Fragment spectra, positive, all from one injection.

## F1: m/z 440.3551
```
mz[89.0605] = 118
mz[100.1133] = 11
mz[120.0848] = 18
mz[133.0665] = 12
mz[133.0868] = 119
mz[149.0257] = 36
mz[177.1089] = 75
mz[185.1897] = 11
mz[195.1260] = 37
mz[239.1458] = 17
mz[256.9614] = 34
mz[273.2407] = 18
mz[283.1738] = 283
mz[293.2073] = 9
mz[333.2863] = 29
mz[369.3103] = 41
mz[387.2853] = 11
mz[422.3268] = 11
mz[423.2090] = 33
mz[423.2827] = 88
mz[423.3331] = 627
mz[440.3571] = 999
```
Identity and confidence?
Tentatively CCCCCCCCCCOCCOCCOCCOCCOCCOCCO or a related isomer (C22H46O7, [M+NH4]+). Class: Organooxygen compounds. (p = 0.58). Retention 1.2 min.
Possible structures for C22H46O7 [M+NH4]+ (probability): CCCCCCCCCCOCCOCCOCCOCCOCCOCCO: 0.58 | CC(C)CCCCCCCOCCOCCOCCOCCOCCOCCO: 0.05 | CCCCCC(CCC)COCCOCCOCCOCCOCCOCCO: 0.03 | none of these: 0.34
Peak assignments: 440.3571 precursor | 423.3331 C22H47O7+ (NH3 lost) | 283.1738 C12H27O7+ | 133.0868 C6H13O3+ | 89.0605 C4H9O2+

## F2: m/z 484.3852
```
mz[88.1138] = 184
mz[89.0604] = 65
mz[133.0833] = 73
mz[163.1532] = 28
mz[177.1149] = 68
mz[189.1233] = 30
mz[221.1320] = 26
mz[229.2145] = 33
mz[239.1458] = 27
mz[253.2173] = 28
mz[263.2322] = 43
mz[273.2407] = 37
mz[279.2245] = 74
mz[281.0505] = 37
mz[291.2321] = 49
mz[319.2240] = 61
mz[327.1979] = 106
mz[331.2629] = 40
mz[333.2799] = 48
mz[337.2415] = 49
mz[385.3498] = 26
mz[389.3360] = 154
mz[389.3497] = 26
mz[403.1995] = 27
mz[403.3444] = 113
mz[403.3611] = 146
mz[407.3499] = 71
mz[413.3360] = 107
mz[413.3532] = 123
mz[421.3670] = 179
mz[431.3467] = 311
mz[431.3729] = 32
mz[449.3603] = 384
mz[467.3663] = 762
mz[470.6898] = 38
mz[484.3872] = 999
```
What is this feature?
Best ion formula, uncertain: C24H54NO8+. A better scan would help confirm this. Retention 1.2 min.

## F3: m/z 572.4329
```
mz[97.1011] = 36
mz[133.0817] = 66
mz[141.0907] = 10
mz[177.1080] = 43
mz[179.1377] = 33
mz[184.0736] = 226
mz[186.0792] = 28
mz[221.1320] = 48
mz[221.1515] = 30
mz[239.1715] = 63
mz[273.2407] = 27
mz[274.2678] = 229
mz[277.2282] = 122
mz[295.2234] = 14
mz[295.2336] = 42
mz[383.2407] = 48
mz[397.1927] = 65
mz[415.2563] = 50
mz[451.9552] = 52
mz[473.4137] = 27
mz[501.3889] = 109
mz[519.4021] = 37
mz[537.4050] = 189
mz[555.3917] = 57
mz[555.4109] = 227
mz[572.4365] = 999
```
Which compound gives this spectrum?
Neutral losses: NH3 to 555.4109. Low-mass fragments fit 97.1011 C7H13+. Retention 1.2 min.

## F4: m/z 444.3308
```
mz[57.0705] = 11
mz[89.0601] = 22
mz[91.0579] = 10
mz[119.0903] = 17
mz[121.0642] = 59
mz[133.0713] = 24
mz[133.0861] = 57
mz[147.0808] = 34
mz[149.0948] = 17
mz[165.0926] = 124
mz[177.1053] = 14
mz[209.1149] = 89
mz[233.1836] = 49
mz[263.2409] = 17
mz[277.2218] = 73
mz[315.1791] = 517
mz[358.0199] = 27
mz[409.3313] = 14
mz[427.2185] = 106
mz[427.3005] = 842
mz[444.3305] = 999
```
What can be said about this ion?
Ion formula C24H46NO6+; adduct and structure open. A better scan would help confirm this. Retention 1.2 min.

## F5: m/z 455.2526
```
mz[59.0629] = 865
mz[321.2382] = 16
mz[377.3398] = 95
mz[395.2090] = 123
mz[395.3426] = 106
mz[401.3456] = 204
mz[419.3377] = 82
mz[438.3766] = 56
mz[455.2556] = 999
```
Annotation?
Best ion formula, uncertain: C26H35N2O5+. This ion alone may not settle the call. Retention 1.2 min.

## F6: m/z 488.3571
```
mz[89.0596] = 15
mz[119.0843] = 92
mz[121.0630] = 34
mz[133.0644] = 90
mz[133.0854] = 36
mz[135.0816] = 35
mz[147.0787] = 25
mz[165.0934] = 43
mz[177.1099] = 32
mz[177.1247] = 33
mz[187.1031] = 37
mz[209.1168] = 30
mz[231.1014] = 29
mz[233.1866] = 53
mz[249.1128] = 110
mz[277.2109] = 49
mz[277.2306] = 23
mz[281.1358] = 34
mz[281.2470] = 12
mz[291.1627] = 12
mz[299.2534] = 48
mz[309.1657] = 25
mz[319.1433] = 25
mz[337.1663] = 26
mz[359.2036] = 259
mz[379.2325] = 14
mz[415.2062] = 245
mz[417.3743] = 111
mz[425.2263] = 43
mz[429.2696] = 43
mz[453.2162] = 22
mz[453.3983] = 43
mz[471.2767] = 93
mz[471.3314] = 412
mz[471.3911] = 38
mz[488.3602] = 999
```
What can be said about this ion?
Ion formula C26H50NO7+; adduct and structure open. A better scan would help confirm this. Retention 1.2 min.

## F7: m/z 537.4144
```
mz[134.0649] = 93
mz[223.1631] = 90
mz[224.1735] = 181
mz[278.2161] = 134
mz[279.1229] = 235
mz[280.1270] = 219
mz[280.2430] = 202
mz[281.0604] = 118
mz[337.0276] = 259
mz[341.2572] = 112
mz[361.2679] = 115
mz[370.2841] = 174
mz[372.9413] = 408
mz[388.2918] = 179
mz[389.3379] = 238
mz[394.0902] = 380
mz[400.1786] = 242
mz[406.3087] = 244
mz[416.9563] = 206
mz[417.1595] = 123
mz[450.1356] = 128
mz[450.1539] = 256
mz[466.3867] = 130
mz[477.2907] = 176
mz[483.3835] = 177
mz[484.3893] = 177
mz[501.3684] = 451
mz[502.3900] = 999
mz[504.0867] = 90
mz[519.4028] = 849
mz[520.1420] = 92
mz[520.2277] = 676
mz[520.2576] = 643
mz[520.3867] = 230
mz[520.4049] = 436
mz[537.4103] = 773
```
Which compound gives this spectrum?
Neutral losses: H2O to 519.4028, 3 H2O to 483.3835. Retention 1.2 min.

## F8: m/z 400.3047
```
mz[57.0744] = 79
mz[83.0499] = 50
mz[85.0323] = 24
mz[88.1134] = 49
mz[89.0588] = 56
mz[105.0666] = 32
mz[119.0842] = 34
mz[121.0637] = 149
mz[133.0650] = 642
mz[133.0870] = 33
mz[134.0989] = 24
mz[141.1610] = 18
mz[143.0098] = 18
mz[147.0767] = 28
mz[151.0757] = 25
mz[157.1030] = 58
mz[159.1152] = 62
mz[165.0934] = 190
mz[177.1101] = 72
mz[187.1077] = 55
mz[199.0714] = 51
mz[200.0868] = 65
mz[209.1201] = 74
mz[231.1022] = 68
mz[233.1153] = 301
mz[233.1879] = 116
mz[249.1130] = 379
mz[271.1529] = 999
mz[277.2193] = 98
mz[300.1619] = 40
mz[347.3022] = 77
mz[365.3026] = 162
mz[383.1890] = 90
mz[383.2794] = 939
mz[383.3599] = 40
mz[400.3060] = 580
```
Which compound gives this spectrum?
[M+NH4]+ of C22H38O5; best candidate, uncertain: Triton X-45(n=4), CC(C)(C)CC(C)(C)c1ccc(OCCOCCOCCOCCO)cc1. Class: Benzene and substituted derivatives. (p = 0.56). Retention 1.2 min.
Possible structures for C22H38O5 [M+NH4]+ (probability): Triton X-45(n=4), CC(C)(C)CC(C)(C)c1ccc(OCCOCCOCCOCCO)cc1: 0.56 | CCCCCC(C)(C)c1ccc(OCCOCCOCCOCCO)cc1: 0.03 | none of these: 0.41
Peak assignments: 400.3060 precursor | 383.2794 C22H39O5+ (NH3 lost) | 271.1529 C14H23O5+ | 133.0650 C9H9O+ | 83.0499 C5H7O+

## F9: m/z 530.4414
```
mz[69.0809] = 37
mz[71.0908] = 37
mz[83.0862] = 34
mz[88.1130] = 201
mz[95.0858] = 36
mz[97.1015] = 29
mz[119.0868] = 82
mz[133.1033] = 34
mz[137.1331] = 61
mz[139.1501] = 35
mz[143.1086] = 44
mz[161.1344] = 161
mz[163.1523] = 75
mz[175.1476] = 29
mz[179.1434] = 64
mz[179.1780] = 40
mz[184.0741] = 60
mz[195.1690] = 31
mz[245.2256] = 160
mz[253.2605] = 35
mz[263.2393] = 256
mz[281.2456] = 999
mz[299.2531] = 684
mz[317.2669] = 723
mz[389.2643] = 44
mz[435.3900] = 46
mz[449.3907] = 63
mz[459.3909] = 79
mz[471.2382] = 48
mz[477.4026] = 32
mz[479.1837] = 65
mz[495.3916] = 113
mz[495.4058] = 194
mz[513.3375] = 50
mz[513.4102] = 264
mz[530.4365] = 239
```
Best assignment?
Best ion formula, uncertain: C30H60NO6+. A better scan would help confirm this. Retention 1.3 min.

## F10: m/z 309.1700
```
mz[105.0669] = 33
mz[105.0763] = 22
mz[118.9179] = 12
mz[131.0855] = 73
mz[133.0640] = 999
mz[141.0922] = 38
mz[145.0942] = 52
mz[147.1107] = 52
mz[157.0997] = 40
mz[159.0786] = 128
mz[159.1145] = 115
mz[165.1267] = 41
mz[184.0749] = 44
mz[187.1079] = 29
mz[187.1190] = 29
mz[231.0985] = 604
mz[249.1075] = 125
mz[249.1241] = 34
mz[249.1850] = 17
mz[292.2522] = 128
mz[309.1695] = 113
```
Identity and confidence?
Best ion formula, uncertain: C17H25O5+. A better scan would help confirm this. Retention 1.3 min.

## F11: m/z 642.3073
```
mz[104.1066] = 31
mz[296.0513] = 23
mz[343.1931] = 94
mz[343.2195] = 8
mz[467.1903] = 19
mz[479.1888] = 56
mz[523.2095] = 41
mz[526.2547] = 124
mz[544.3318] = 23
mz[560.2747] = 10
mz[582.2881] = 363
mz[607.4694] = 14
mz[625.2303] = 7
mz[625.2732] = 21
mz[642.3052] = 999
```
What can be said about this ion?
Neutral losses: C2H4O2 to 582.2881. Low-mass fragments fit 104.1066 C5H14NO+. Retention 1.3 min.

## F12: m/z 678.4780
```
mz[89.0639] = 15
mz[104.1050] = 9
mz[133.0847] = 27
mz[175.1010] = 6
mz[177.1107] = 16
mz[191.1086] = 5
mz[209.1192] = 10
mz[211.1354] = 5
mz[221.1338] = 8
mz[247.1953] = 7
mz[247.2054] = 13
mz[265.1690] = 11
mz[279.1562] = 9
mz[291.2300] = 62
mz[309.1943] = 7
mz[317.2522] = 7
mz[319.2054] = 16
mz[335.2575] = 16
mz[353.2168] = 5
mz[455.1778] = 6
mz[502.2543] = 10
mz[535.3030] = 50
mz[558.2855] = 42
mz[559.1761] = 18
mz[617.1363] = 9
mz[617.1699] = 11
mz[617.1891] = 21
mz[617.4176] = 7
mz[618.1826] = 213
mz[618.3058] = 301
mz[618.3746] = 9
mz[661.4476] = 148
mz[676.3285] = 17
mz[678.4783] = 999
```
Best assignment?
Best ion formula, uncertain: C35H68NO11+. A better scan would help confirm this. Retention 1.3 min.

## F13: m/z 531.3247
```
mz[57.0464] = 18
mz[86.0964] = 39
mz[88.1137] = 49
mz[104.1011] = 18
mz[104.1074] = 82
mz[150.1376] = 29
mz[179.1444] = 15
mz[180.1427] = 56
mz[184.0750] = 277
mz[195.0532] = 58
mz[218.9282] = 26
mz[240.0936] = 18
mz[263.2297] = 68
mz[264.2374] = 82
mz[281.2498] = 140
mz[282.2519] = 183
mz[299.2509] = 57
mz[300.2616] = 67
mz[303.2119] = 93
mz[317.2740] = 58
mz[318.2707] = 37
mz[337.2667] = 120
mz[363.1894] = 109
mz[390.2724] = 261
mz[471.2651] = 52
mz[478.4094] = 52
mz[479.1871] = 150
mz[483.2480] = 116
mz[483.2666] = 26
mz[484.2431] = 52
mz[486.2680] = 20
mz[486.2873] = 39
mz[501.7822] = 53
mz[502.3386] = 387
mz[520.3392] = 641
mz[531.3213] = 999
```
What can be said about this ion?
Low-mass fragments fit 104.1074 C5H14NO+, 86.0964 C5H12N+. Retention 1.3 min.

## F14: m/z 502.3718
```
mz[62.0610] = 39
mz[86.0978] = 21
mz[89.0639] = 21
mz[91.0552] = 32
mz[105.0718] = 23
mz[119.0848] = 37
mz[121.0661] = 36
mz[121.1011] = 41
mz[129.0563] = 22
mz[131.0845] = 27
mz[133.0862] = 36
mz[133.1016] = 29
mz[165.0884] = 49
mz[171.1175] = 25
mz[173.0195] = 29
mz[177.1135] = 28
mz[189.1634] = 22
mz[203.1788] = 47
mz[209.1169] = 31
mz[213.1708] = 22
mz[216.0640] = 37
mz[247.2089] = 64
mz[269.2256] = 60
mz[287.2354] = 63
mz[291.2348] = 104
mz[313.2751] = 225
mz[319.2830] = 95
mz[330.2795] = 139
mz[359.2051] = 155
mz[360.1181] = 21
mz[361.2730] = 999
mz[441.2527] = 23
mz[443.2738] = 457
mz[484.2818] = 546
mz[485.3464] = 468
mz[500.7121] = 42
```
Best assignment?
Best ion formula, uncertain: C27H52NO7+. A better scan would help confirm this. Retention 1.4 min.

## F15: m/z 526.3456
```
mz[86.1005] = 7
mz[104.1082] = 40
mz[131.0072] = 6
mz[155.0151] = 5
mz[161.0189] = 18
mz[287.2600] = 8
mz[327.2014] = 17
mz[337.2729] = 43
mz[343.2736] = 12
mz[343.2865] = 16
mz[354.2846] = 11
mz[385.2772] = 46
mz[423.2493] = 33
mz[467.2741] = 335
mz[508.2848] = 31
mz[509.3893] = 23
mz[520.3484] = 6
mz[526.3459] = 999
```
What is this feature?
Neutral losses: C3H9N to 467.2741. Low-mass fragments fit 104.1082 C5H14NO+. Retention 1.4 min.

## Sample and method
This injection: run type: pooled QC; method: reversed phase LC-QTOF
Project: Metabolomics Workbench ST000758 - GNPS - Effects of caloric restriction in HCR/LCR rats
